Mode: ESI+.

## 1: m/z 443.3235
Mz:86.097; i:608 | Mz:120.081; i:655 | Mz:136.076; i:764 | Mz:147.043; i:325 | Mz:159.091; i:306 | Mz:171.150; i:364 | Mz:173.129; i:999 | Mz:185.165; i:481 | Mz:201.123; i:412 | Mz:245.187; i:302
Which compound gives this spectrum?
Best ion formula, uncertain: C22H43N4O5+. (p = 0.69). RT = 3.6 min.
Annotated peaks: 86.097: C5H12N+ | 136.076: C8H10NO+ | 159.091: C10H11N2+ | 171.150: C9H19N2O+ | 173.129: C8H17N2O2+ | 185.165: C10H21N2O+ | 201.123: C9H17N2O3+ | 245.187: C12H25N2O3+

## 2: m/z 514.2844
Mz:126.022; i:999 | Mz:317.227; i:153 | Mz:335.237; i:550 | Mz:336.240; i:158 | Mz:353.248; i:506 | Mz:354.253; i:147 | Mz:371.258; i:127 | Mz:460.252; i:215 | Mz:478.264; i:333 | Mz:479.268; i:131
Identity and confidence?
Tentatively 7-oxo-taurodeoxycholate, CC(CCC(=O)NCCS(=O)(=O)O)C1CCC2C3C(=O)CC4CC(O)CCC4(C)C3CC(O)C12C (C26H43NO7S, [M+H]+). Class: Steroids and steroid derivatives. (p = 0.51). RT = 4.1 min.
Annotated peaks: 126.022: C2H8NO3S+ | 317.227: C24H29+ | 335.237: C24H31O+ | 353.248: C24H33O2+ | 371.258: C24H35O3+ | 460.252: C26H38NO4S+ loss of 3 H2O | 478.264: C26H40NO5S+ loss of 2 H2O
Ranked candidates for C26H43NO7S [M+H]+: 7-oxo-taurodeoxycholate, CC(CCC(=O)NCCS(=O)(=O)O)C1CCC2C3C(=O)CC4CC(O)CCC4(C)C3CC(O)C12C (0.51) | something else (0.49)

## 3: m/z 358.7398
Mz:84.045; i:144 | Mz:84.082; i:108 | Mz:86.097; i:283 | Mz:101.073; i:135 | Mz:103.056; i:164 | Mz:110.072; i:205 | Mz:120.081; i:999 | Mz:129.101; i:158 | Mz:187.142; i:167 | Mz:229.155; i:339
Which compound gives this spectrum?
Low-mass fragments fit 101.073 C4H9N2O+, 86.097 C5H12N+, 84.082 C5H10N+, 84.045 C4H6NO+. No formula scored well. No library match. RT = 3.7 min

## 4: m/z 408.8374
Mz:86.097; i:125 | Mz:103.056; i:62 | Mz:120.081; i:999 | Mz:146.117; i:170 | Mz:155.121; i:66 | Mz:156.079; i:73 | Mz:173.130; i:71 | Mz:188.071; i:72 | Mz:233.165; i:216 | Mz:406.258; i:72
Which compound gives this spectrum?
Low-mass fragments fit 86.097 C5H12N+. No formula scored well. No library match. RT = 4.4 min

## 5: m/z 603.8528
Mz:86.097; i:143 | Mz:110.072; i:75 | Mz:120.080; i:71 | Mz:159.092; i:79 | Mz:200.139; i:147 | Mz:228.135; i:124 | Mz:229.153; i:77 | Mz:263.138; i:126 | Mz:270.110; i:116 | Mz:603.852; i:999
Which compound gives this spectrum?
Low-mass fragments fit 86.097 C5H12N+. No formula scored well. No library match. RT = 4.1 min

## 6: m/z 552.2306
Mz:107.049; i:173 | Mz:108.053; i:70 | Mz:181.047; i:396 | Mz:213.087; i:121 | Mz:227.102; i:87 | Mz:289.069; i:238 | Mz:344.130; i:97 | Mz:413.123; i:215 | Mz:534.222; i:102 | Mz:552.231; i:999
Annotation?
Mass differences fit H2O to 534.222. No formula scored well. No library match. RT = 4.2 min

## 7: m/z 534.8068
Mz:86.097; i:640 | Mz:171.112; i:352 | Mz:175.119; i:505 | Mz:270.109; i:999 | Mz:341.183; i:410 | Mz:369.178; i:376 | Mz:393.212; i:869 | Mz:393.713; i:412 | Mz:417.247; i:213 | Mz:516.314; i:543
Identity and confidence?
Low-mass fragments fit 86.097 C5H12N+. No formula scored well. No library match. RT = 3.5 min

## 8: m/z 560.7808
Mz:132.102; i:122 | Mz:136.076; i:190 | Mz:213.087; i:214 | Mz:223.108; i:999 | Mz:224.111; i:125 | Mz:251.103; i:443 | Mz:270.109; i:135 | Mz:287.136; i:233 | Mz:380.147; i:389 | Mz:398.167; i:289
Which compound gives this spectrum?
No formula scored well. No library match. RT = 3.7 min

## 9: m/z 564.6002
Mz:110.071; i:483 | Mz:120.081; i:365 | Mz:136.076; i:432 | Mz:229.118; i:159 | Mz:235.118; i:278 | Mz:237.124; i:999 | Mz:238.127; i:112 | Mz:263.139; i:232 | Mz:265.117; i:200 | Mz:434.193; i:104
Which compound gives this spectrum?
No formula scored well. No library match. RT = 3.8 min

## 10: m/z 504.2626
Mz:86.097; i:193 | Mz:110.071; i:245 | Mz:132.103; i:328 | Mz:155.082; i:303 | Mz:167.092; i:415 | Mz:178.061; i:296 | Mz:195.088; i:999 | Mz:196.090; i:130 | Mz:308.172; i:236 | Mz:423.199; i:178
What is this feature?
Low-mass fragments fit 86.097 C5H12N+. No formula scored well. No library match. RT = 3.6 min

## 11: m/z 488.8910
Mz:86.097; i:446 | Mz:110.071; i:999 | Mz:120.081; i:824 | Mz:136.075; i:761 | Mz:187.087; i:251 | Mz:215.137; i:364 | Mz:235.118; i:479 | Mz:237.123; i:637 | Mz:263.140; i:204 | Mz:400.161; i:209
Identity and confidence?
Low-mass fragments fit 86.097 C5H12N+. No formula scored well. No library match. RT = 3.6 min

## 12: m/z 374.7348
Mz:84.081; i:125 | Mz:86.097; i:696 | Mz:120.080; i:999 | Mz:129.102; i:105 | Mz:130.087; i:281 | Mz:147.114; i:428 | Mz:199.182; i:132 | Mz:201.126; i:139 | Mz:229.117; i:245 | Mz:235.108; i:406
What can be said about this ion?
Low-mass fragments fit 86.097 C5H12N+, 84.081 C5H10N+. No formula scored well. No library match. RT = 3.7 min

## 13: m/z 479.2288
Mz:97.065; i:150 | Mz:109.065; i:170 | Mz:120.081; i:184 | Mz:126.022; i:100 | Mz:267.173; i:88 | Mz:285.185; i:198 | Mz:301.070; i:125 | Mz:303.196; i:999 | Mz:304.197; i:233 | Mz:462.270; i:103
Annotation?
Mass differences fit C6H8O6 to 303.196. No formula scored well. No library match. RT = 3.8 min

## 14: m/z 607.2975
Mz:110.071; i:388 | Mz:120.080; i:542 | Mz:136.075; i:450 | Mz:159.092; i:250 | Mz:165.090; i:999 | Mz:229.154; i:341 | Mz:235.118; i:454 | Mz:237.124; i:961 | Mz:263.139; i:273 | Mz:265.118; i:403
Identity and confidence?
No formula scored well. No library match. RT = 3.8 min

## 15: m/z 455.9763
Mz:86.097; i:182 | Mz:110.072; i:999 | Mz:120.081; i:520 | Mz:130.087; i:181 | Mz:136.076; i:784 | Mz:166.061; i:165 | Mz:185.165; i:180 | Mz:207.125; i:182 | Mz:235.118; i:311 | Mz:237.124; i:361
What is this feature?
Low-mass fragments fit 86.097 C5H12N+. No formula scored well. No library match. RT = 3.8 min

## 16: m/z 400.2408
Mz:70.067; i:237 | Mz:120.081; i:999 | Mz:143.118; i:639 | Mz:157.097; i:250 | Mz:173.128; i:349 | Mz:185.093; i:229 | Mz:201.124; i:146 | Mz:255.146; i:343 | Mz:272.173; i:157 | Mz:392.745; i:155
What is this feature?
Low-mass fragments fit 70.067 C4H8N+. No formula scored well. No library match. RT = 3.7 min

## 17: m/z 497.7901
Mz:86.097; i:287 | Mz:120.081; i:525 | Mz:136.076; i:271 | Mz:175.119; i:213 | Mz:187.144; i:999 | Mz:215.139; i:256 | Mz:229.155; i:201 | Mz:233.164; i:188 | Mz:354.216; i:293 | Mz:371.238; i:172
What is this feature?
Low-mass fragments fit 86.097 C5H12N+. No formula scored well. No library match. RT = 3.7 min

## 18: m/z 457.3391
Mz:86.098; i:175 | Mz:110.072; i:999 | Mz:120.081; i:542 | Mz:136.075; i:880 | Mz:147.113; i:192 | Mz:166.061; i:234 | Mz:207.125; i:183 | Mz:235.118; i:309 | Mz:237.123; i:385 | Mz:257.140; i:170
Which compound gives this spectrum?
C23H45N4O5+; most likely C23H44N4O5 as [M+H]+. No structure assigned. This scan alone may not settle the call. (p = 0.71). RT = 3.9 min.
Annotated peaks: 86.098: C5H12N+ | 110.072: C5H8N3+ | 136.075: C8H10NO+ | 147.113: C6H15N2O2+ | 166.061: C7H8N3O2+ | 235.118: C11H15N4O2+ | 237.123: C12H17N2O3+ | 257.140: C13H21O5+

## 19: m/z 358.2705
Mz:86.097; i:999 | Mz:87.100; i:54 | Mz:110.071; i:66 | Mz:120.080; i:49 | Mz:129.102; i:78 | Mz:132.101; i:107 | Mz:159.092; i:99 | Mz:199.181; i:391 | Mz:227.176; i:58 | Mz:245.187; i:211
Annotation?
C18H36N3O4+; most likely C18H35N3O4 as [M+H]+. No structure assigned. (p = 0.95). RT = 3.5 min.
Annotated peaks: 86.097: C5H12N+ | 110.071: C5H8N3+ | 129.102: C6H13N2O+ | 132.101: C6H14NO2+ | 159.092: C10H11N2+ | 199.181: C11H23N2O+ | 227.176: C12H23N2O2+ | 245.187: C12H25N2O3+
Ranked candidates for C18H35N3O4 [M+H]+: Leu-leu-leu, CC(C)CC(N)C(=O)NC(CC(C)C)C(=O)NC(CC(C)C)C(=O)O (0.15) | Ile-Ile-Ile, CCC(C)C(N)C(=O)NC(C(=O)NC(C(=O)O)C(C)CC)C(C)CC (0.04) | something else (0.81)

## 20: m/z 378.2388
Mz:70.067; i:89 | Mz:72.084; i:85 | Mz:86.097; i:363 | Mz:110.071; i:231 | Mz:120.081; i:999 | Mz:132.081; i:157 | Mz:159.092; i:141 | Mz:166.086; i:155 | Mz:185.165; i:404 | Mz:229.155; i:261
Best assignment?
Tentatively Val-Phe-Ile, CCC(C)C(NC(=O)C(Cc1ccccc1)NC(=O)C(N)C(C)C)C(=O)O or a related isomer (C20H31N3O4, [M+H]+). (p = 0.51). RT = 3.5 min.
Annotated peaks: 70.067: C4H8N+ | 86.097: C5H12N+ | 110.071: C5H8N3+ | 132.081: C9H10N+ | 159.092: C10H11N2+ | 166.086: C9H12NO2+ | 185.165: C10H21N2O+ | 229.155: C11H21N2O3+

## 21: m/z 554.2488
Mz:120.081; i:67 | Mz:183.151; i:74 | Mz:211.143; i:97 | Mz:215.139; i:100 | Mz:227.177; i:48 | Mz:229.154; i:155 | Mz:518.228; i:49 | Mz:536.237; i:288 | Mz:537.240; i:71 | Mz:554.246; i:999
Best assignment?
Mass differences fit H2O to 536.237, 2 H2O to 518.228. No formula scored well. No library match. RT = 4.0 min

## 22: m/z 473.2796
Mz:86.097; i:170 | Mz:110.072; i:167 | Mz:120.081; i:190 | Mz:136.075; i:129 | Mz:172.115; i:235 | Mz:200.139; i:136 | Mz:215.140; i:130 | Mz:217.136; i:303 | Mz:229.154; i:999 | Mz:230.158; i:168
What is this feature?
C22H41N4O5S+; most likely C22H40N4O5S as [M+H]+. No structure assigned. (p = 0.85). RT = 3.5 min.
Annotated peaks: 86.097: C5H12N+ | 110.072: C5H8N3+ | 172.115: C9H18NS+ | 200.139: C9H18N3O2+ | 215.140: C10H19N2O3+ | 229.154: C11H21N2O3+

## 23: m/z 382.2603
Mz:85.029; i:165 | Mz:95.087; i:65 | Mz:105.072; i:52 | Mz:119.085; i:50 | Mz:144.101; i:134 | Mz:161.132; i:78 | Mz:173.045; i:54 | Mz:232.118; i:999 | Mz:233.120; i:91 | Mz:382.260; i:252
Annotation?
C21H36NO5+; most likely C21H35NO5 as [M+H]+. No structure assigned. (p = 0.76). RT = 5.0 min.
Annotated peaks: 85.029: C4H5O2+ | 95.087: C7H11+ | 119.085: C9H11+ | 144.101: C7H14NO2+ | 161.132: C12H17+ | 173.045: C7H9O5+ | 232.118: C10H18NO5+ | 382.260: precursor

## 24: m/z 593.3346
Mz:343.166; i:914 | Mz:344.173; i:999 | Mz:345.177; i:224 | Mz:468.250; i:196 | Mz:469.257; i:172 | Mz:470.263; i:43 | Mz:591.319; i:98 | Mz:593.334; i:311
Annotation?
C33H45N4O6+; most likely C33H44N4O6 as [M+H]+. No structure assigned. Class: Tetrapyrroles and derivatives. (p = 0.88). RT = 4.2 min.
Annotated peaks: 469.257: C28H37O6+ | 593.334: precursor
Ranked candidates for C33H44N4O6 [M+H]+: CCC1=C(C)C(=O)NC1CC1=NC(=Cc2[nH]c(CC3NC(=O)C(CC)C3C)c(C)c2CCC(=O)O)C(CCC(=O)O)=C1C (in silico) (0.12) | CCC=C(C)C(Cc1[nH]c(C=C2N=C(CC3NC(=O)C(C)=C3CC)C(C)=C2CCC(=O)O)c(CCC(=O)O)c1C)NC=O (0.04) | something else (0.84)

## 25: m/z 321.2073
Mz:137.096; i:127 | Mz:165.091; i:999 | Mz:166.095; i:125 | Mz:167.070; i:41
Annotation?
Tentatively 5'-Carboxy-alpha-chromanol, Cc1c(C)c2c(c(C)c1O)CCC(C)(CCCC(C)C(=O)O)O2 (C19H28O4, [M+H]+). (p = 0.62). RT = 4.7 min.
Annotated peaks: 137.096: C9H13O+ | 165.091: C10H13O2+ | 167.070: C9H11O3+
Ranked candidates for C19H28O4 [M+H]+: 5'-Carboxy-alpha-chromanol, Cc1c(C)c2c(c(C)c1O)CCC(C)(CCCC(C)C(=O)O)O2 (0.62) | Cc1c(C)c2c(c(C)c1O)CCC(C)(CCC(=O)OC(C)C)O2 (0.05) | something else (0.33)

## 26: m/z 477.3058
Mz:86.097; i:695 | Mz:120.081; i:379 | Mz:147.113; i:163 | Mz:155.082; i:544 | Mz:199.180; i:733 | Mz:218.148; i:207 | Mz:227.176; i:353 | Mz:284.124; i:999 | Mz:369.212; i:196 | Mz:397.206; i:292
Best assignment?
C25H41N4O5+; most likely C25H40N4O5 as [M+H]+. No structure assigned. Class: Polypeptides. This scan alone may not settle the call. (p = 0.76). RT = 3.7 min.
Annotated peaks: 86.097: C5H12N+ | 147.113: C6H15N2O2+ | 155.082: C7H11N2O2+ | 199.180: C11H23N2O+ | 227.176: C12H23N2O2+ | 284.124: C12H18N3O5+ | 369.212: C17H29N4O5+
Ranked candidates for C25H40N4O5 [M+H]+: CC(C)CC(N)C(=O)NC(C(=O)NC(C(=O)NC(Cc1ccccc1)C(=O)O)C(C)C)C(C)C (in silico) (0.07) | CCC(C)C(N)C(=O)NC(C(=O)NC(C(=O)NC(Cc1ccccc1)C(=O)O)C(C)C)C(C)C (in silico) (0.03) | something else (0.90)

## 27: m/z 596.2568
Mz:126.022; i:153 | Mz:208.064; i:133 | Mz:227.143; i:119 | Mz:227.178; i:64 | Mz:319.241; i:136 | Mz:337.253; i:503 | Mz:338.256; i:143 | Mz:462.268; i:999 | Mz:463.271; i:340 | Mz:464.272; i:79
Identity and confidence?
Tentatively 3-Sulfocholyltaurine, CC(CCC(=O)NCCS(=O)(=O)O)C1CCC2C3C(O)CC4CC(OS(=O)(=O)O)CCC4(C)C3CC(O)C12C or a related isomer (C26H45NO10S2, [M+H]+). Class: Steroids and steroid derivatives. (p = 0.52). RT = 3.9 min.
Annotated peaks: 126.022: C2H8NO3S+ | 208.064: C7H14NO4S+ | 227.143: C16H19O+ | 227.178: C17H23+ | 319.241: C24H31+ | 337.253: C24H33O+
Ranked candidates for C26H45NO10S2 [M+H]+: 3-Sulfocholyltaurine, CC(CCC(=O)NCCS(=O)(=O)O)C1CCC2C3C(O)CC4CC(OS(=O)(=O)O)CCC4(C)C3CC(O)C12C (0.40) | CC(CCC(=O)NCCS(=O)(=O)O)C1CCC2C3C(OS(=O)(=O)O)CC4CC(O)CCC4(C)C3CC(O)C12C (0.13) | CC(CCC(=O)NCCS(=O)(=O)O)C1CCC2C3C(OS(=O)(=O)O)C(O)C4CC(O)CCC4(C)C3CCC12C (0.06) | something else (0.41)

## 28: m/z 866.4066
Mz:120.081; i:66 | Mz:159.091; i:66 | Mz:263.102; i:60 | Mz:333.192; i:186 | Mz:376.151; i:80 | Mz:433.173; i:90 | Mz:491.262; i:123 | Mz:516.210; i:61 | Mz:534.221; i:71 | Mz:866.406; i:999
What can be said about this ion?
Best ion formula, uncertain: C41H56N9O12+. (p = 0.64). RT = 3.5 min.
Annotated peaks: 159.091: C10H11N2+ | 866.406: precursor

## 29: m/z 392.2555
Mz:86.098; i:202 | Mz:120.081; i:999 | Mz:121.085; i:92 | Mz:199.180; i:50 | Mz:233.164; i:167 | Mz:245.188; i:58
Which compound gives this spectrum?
Tentatively Phe-Leu-Ile, CCC(C)C(NC(=O)C(CC(C)C)NC(=O)C(N)Cc1ccccc1)C(=O)O or a related isomer (C21H33N3O4, [M+H]+). Class: Polypeptides. (p = 0.53). RT = 3.8 min.
Annotated peaks: 86.098: C5H12N+ | 199.180: C11H23N2O+ | 233.164: C14H21N2O+ | 245.188: C12H25N2O3+

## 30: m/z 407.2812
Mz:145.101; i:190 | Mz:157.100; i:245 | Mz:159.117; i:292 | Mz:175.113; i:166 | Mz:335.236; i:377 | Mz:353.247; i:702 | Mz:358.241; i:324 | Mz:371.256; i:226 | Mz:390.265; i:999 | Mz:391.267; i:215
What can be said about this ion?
C24H39O5+; most likely C24H38O5 as [M+H]+. No structure assigned. Class: Steroids and steroid derivatives. (p = 0.88). RT = 5.1 min.
Annotated peaks: 145.101: C11H13+ | 157.100: C12H13+ | 159.117: C12H15+ | 175.113: C12H15O+ | 335.236: C24H31O+ loss of H8O4 | 353.247: C24H33O2+ loss of 3 H2O | 371.256: C24H35O3+ loss of 2 H2O

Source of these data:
Species: Mus musculus
Mass spectrometer: impact
Method: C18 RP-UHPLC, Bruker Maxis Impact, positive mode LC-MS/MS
Keywords: GNPS, Metabolomics, mus musculus
